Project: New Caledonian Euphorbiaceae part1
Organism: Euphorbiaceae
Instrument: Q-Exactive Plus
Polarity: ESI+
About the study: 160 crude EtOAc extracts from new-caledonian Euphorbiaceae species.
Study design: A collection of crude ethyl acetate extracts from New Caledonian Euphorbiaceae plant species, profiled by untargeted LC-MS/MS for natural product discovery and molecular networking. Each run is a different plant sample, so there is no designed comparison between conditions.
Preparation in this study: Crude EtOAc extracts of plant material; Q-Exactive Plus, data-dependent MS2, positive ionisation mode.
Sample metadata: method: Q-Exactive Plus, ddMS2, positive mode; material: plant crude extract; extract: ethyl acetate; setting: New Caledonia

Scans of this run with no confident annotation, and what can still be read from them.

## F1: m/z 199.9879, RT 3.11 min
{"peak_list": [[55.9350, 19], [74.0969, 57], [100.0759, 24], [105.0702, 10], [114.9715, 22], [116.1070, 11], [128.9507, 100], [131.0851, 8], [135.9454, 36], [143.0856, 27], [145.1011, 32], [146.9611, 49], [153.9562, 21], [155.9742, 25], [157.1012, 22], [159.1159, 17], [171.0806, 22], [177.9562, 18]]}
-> Likely iron adduct ion: FeC5H8N2O3+.

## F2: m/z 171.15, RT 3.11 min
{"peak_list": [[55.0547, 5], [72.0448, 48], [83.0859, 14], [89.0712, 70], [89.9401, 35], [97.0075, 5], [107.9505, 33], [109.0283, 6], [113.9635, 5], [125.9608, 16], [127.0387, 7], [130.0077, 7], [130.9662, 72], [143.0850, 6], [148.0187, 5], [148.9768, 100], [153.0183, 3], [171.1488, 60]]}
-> By mass alone: 89.0712 C3H9N2O+, 83.0859 C6H11+, 72.0448 C3H6NO+. Formula: undetermined. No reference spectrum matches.

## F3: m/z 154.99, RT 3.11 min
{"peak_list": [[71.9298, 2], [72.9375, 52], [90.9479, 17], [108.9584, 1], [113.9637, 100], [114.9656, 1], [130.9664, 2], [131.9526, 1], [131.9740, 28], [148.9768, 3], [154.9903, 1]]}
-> Likely inorganic or metal-containing ion.

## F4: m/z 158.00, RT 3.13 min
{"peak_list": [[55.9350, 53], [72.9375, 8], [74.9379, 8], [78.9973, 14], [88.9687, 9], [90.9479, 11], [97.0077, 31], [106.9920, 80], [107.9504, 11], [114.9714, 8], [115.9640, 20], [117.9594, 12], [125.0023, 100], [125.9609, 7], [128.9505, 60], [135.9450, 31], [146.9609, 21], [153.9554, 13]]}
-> Likely inorganic or metal-containing ion.

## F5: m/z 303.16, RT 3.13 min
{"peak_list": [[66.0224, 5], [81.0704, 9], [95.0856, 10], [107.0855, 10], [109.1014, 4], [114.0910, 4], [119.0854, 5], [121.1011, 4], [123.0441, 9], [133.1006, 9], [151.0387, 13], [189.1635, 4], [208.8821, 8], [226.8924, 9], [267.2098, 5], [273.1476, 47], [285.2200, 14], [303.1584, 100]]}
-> By mass alone: 151.0387 C8H7O3+, 123.0441 C7H7O2+, 119.0854 C9H11+, 109.1014 C8H13+, 107.0855 C8H11+, 95.0856 C7H11+, 81.0704 C6H9+. Formula: undetermined. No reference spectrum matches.

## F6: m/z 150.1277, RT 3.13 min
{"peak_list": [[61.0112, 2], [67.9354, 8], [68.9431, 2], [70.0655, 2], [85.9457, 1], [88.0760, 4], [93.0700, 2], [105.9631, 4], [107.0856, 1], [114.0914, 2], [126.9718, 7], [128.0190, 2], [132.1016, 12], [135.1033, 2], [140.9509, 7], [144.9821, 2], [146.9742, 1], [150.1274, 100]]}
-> By mass alone: 107.0856 C8H11+, 93.0700 C7H9+, 70.0655 C4H8N+. Formula: undetermined. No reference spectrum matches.

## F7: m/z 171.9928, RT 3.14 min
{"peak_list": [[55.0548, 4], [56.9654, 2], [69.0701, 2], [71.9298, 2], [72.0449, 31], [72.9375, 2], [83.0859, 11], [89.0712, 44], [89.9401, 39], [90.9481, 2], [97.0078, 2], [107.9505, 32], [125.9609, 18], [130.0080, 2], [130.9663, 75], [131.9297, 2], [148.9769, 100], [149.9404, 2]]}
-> Likely inorganic or metal-containing ion.

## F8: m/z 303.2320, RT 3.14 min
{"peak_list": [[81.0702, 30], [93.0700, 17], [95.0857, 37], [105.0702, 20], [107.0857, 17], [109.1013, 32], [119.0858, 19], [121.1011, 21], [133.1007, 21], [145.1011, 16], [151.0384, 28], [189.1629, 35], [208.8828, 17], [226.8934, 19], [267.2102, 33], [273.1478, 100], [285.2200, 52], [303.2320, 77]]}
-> By mass alone: 145.1011 C11H13+, 119.0858 C9H11+, 109.1013 C8H13+, 107.0857 C8H11+, 105.0702 C8H9+, 95.0857 C7H11+, 93.0700 C7H9+, 81.0702 C6H9+. Formula: undetermined. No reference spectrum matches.
